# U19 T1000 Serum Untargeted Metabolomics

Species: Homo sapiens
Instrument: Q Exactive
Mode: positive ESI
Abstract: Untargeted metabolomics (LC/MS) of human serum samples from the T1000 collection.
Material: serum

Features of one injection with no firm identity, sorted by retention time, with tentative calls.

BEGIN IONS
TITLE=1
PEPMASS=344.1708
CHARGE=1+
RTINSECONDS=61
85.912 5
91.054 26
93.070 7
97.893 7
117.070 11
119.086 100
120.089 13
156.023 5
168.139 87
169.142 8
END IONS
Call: Losses from the precursor: C6H8O6 to 168.139. Formula candidates: C16H26NO7+, score 0.87. If right, neutral C16H22O7, [M+NH4]+. Assuming C16H26NO7+: assigned ions: 168.139 C10H18NO+, 119.086 C9H11+, 117.070 C9H9+, 93.070 C7H9+, 91.054 C7H7+.

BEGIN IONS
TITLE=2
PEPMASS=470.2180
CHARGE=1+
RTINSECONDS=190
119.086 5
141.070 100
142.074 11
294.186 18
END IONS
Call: Losses from the precursor: C6H8O6 to 294.186. Low-mass fragments fit 141.070 C11H9+, 119.086 C9H11+.

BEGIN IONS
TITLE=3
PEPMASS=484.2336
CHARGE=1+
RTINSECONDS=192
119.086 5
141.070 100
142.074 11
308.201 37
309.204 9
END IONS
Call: [M+H]+ of C27H33NO7; a weak lead is CN(CC=CC#CC(C)(C)COC1OC(C(=O)O)C(O)C(O)C1O)Cc1cccc2ccccc12 or something close to it.
Ranked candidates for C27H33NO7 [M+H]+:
- CN(CC=CC#CC(C)(C)COC1OC(C(=O)O)C(O)C(O)C1O)Cc1cccc2ccccc12: 0.64
- not listed: 0.36
Peak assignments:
- m/z 308.201 C21H26NO+
- m/z 141.070 C11H9+
- m/z 119.086 C9H11+

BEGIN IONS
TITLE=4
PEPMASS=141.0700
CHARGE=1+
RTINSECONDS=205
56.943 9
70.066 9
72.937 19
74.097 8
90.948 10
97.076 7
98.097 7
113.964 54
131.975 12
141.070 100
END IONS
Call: Unknown.

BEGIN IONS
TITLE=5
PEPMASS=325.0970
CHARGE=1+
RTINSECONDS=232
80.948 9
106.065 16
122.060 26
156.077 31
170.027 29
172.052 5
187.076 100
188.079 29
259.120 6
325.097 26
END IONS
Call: Ion C13H17N4O4S+, likely [M+H]+ of C13H16N4O4S; structure open.
Peak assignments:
- m/z 325.097 precursor
- m/z 259.120 C13H15N4O2+
- m/z 170.027 C7H8NO2S+
- m/z 156.077 C6H10N3O2+
- m/z 122.060 C7H8NO+
- m/z 106.065 C7H8N+

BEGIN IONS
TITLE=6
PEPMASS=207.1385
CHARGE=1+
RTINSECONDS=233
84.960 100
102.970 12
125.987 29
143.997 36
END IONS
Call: Ion formula probably C13H19O2+. May be an in-source fragment. Much of the strong signal is not assigned to this ion.

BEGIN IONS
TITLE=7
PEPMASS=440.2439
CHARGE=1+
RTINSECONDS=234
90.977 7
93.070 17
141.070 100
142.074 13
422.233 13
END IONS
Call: Ion formula probably C26H34NO5+.
Peak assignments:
- m/z 422.233 C26H32NO4+
- m/z 141.070 C11H9+
- m/z 93.070 C7H9+

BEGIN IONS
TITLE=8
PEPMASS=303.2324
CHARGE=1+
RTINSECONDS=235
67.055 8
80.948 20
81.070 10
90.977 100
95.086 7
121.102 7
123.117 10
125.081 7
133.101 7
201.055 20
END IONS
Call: Ion C20H31O2+, likely [M+H]+ of C20H30O2; structure open. Much of the strong signal is not assigned to this ion.

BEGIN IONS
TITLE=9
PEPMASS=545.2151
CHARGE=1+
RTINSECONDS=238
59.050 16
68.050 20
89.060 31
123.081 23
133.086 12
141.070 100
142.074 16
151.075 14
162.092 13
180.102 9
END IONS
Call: Low-mass fragments fit 141.070 C11H9+, 133.086 C6H13O3+, 123.081 C8H11O+, 89.060 C4H9O2+, 68.050 C4H6N+, 59.050 C3H7O+.

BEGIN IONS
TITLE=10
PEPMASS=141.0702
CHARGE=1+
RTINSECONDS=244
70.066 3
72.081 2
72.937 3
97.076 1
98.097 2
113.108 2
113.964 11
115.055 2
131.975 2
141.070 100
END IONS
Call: Low-mass fragments fit 115.055 C9H7+.

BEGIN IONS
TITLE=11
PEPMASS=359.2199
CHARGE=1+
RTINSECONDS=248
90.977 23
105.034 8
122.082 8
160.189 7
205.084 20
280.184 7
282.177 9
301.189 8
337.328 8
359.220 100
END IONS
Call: Ion C20H32NaO4+, likely [M+Na]+ of C20H32O4; structure open.

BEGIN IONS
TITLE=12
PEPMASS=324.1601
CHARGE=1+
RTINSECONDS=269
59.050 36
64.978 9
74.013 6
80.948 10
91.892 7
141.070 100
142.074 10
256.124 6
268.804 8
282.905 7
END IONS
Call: Ion formula probably C20H22NO3+.
Peak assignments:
- m/z 141.070 C11H9+
- m/z 59.050 C3H7O+

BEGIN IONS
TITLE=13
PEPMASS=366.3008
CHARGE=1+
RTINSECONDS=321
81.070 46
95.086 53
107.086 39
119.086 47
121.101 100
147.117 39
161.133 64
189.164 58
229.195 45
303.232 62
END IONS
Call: Ion C22H40NO3+, likely [M+NH4]+ of C22H36O3; structure open.
Peak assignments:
- m/z 303.232 C20H31O2+
- m/z 189.164 C14H21+
- m/z 161.133 C12H17+
- m/z 147.117 C11H15+
- m/z 121.101 C9H13+
- m/z 119.086 C9H11+
- m/z 107.086 C8H11+
- m/z 95.086 C7H11+
- m/z 81.070 C6H9+

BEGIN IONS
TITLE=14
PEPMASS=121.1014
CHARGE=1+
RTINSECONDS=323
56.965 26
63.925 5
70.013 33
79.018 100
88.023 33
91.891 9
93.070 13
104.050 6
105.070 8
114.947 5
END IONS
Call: Ion formula probably C9H13+. May be an in-source fragment. Much of the strong signal is not assigned to this ion.
